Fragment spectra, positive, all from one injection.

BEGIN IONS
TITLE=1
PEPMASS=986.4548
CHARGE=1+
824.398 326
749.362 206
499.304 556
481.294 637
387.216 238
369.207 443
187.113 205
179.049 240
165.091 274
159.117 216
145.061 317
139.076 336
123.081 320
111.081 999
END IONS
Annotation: Fragments with one fitting formula: 165.091 C10H13O2+, 159.117 C12H15+, 145.061 C5H9N2O3+, 139.076 C8H11O2+, 123.081 C8H11O+, 111.081 C7H11O+. No confident formula. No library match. Elutes at 162 s.

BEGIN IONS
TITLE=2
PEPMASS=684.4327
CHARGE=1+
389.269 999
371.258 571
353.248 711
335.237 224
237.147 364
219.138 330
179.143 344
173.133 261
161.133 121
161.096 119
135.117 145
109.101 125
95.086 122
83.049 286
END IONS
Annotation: Ion C36H62NO11+, likely [M+NH4]+ of C36H58O11; structure open. Confidence 0.88. Elutes at 163 s.
Peaks:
  83.049 = C5H7O+
  95.086 = C7H11+
  109.101 = C8H13+
  135.117 = C10H15+
  161.096 = C11H13O+
  161.133 = C12H17+
  173.133 = C13H17+
  179.143 = C12H19O+
  219.138 = C14H19O2+
  335.237 = C24H31O+
  353.248 = C24H33O2+
  371.258 = C24H35O3+
  389.269 = C24H37O4+

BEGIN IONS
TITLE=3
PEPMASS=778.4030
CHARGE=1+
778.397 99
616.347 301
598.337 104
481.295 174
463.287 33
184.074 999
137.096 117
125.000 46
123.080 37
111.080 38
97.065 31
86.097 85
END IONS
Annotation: Mass differences fit C6H10O5 to 616.347, C6H12O6 to 598.337. Fragments with one fitting formula: 137.096 C9H13O+, 86.097 C5H12N+. No confident formula. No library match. Elutes at 166 s.

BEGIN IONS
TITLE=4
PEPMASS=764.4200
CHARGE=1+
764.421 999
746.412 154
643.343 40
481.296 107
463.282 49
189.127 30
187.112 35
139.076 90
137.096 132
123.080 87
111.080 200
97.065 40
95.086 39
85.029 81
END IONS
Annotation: Fragments with one fitting formula: 139.076 C8H11O2+, 137.096 C9H13O+, 123.080 C8H11O+, 111.080 C7H11O+, 97.065 C6H9O+, 95.086 C7H11+, 85.029 C4H5O2+. No confident formula. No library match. Elutes at 167 s.

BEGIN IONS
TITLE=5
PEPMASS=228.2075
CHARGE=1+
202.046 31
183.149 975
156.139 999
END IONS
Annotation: Tentative composition C12H26N3O+. Confidence 0.68. Elutes at 171 s.
Peaks:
  156.139 = C9H18NO+ (C3H8N2 lost)
  183.149 = C10H19N2O+ (C2H7N lost)

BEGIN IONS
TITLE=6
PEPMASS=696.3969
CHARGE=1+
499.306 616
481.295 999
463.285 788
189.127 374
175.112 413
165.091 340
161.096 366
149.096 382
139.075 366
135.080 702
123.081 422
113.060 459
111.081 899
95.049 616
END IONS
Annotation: Ion C36H58NO12+, likely [M+NH4]+ of C36H54O12; structure open. Likely class: Steroids and steroid derivatives. Confidence 0.99. Elutes at 171 s.
Peaks:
  95.049 = C6H7O+
  111.081 = C7H11O+
  113.060 = C6H9O2+
  123.081 = C8H11O+
  135.080 = C9H11O+
  139.075 = C8H11O2+
  149.096 = C10H13O+
  161.096 = C11H13O+
  165.091 = C10H13O2+
  175.112 = C12H15O+
  189.127 = C13H17O+
  499.306 = C30H43O6+ (C6H15NO6 lost)
Structure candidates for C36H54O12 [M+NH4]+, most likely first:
  0.12 arvenin III, CC(C)(O)C=CC(=O)C(C)(O)C1C(O)CC2(C)C3CC=C4C(CC(OC5OC(CO)C(O)C(O)C5O)C(=O)C4(C)C)C3(C)C(=O)CC12C
  0.88 other

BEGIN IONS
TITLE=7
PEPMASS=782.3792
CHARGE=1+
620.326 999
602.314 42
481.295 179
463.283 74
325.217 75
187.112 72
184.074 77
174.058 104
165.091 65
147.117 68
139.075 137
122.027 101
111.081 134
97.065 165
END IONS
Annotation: Ion C39H60NO13S+, likely [M+H]+ of C39H59NO13S; structure open. Likely class: Steroids and steroid derivatives. Confidence 0.81. Elutes at 171 s.
Peaks:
  97.065 = C6H9O+
  111.081 = C7H11O+
  122.027 = C3H8NO2S+
  139.075 = C8H11O2+
  147.117 = C11H15+
  165.091 = C10H13O2+
  174.058 = C7H12NO2S+
  187.112 = C13H15O+
  325.217 = C22H29O2+
  463.283 = C30H39O4+
  481.295 = C30H41O5+
  602.314 = C33H48NO7S+ (C6H12O6 lost)
  620.326 = C33H50NO8S+ (C6H10O5 lost)

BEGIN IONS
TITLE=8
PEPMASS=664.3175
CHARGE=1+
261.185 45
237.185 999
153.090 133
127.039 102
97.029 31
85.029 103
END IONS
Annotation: Candidate ion formulas, none certain: C30H50NO15+ 0.66. Top candidate: [M+NH4]+ of C30H46O15. Assuming C30H50NO15+: peaks explained: 261.185 C17H25O2+, 237.185 C15H25O2+, 153.090 C9H13O2+, 127.039 C6H7O3+, 85.029 C4H5O2+. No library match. Elutes at 174 s.

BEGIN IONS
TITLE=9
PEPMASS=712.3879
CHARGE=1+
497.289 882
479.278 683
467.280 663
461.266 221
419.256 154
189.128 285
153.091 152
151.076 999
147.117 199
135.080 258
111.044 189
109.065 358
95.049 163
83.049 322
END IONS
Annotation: Ion C36H58NO13+, likely [M+NH4]+ of C36H54O13; structure open. This scan alone may not settle the call. Confidence 0.72. Elutes at 177 s.
Peaks:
  83.049 = C5H7O+
  95.049 = C6H7O+
  109.065 = C7H9O+
  111.044 = C6H7O2+
  135.080 = C9H11O+
  147.117 = C11H15+
  151.076 = C9H11O2+
  153.091 = C9H13O2+
  189.128 = C13H17O+

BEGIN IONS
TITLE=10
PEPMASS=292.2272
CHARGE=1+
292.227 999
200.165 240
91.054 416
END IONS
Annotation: Ion C18H30NO2+, likely [M+H]+ of C18H29NO2; structure open. Confidence 0.92. Elutes at 178 s.
Peaks:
  91.054 = C7H7+
  200.165 = C11H22NO2+ (C7H8 lost)
  292.227 = precursor

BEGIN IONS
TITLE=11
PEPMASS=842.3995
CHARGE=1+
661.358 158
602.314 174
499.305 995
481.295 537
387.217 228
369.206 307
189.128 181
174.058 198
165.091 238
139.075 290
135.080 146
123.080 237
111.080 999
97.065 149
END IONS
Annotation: Tentative composition C41H64NO15S+. Confidence 0.69. Elutes at 179 s.
Peaks:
  97.065 = C6H9O+
  111.080 = C7H11O+
  123.080 = C8H11O+
  135.080 = C9H11O+
  139.075 = C8H11O2+
  165.091 = C10H13O2+
  174.058 = C7H12NO2S+
  189.128 = C13H17O+
  369.206 = C23H29O4+
  387.217 = C23H31O5+
  481.295 = C30H41O5+
  499.305 = C30H43O6+
  602.314 = C33H48NO7S+

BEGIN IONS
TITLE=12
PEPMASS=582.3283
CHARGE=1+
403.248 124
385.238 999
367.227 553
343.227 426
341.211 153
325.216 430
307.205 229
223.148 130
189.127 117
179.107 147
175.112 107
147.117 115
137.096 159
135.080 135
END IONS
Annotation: [M+NH4]+ of C30H44O10; a weak lead is CC(=O)C1C(O)CC2(C)C3CC=C4C(CC(OC5OC(CO)C(O)C(O)C5O)C(=O)C4(C)C)C3(C)C(=O)CC12C or something close to it. Likely class: Steroids and steroid derivatives. Confidence 0.51. Elutes at 180 s.
Peaks:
  135.080 = C9H11O+
  137.096 = C9H13O+
  147.117 = C11H15+
  175.112 = C12H15O+
  179.107 = C11H15O2+
  189.127 = C13H17O+
  223.148 = C17H19+
  307.205 = C22H27O+
  325.216 = C22H29O2+
  341.211 = C22H29O3+
  343.227 = C22H31O3+
  385.238 = C24H33O4+ (C6H15NO6 lost)
  403.248 = C24H35O5+ (C6H13NO5 lost)
Structure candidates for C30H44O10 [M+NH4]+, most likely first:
  0.39 CC(=O)C1C(O)CC2(C)C3CC=C4C(CC(OC5OC(CO)C(O)C(O)C5O)C(=O)C4(C)C)C3(C)C(=O)CC12C
  0.61 other

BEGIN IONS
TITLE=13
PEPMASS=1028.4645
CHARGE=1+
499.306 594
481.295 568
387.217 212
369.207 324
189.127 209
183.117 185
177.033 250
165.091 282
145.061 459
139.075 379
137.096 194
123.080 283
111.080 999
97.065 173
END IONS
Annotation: Ion C48H74N3O19S+, likely [M+H]+ of C48H73N3O19S; structure open. Confidence 0.73. Elutes at 181 s.
Peaks:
  97.065 = C6H9O+
  111.080 = C7H11O+
  123.080 = C8H11O+
  137.096 = C9H13O+
  139.075 = C8H11O2+
  145.061 = C5H9N2O3+
  165.091 = C10H13O2+
  183.117 = C14H15+
  189.127 = C13H17O+

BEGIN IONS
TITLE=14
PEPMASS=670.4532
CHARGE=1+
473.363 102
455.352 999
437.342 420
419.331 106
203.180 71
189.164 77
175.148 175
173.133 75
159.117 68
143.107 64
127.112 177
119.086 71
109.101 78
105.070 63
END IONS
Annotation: Ion C36H64NO10+, likely [M+NH4]+ of C36H60O10; structure open. Some main peaks are unassigned, so the spectrum may be mixed. Elutes at 182 s.

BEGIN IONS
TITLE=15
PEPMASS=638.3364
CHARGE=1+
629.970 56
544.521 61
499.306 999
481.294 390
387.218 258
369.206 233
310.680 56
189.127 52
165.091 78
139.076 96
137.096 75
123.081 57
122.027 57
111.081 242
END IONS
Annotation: Tentative composition C33H52NO9S+. This scan alone may not settle the call. Confidence 0.75. Elutes at 184 s.
Peaks:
  111.081 = C7H11O+
  122.027 = C3H8NO2S+
  123.081 = C8H11O+
  137.096 = C9H13O+
  139.076 = C8H11O2+
  165.091 = C10H13O2+
  189.127 = C13H17O+
  369.206 = C23H29O4+
  387.218 = C23H31O5+
  481.294 = C30H41O5+ (C3H11NO4S lost)
  499.306 = C30H43O6+ (C3H9NO3S lost)

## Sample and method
Source: Cucumis melo
Acquired on: Q Exactive
Sample metadata: treatment: Pseudomonas 1606 plus Bacillus FZB42; material: root, start section; time: 5 days
Project: bacterized roots
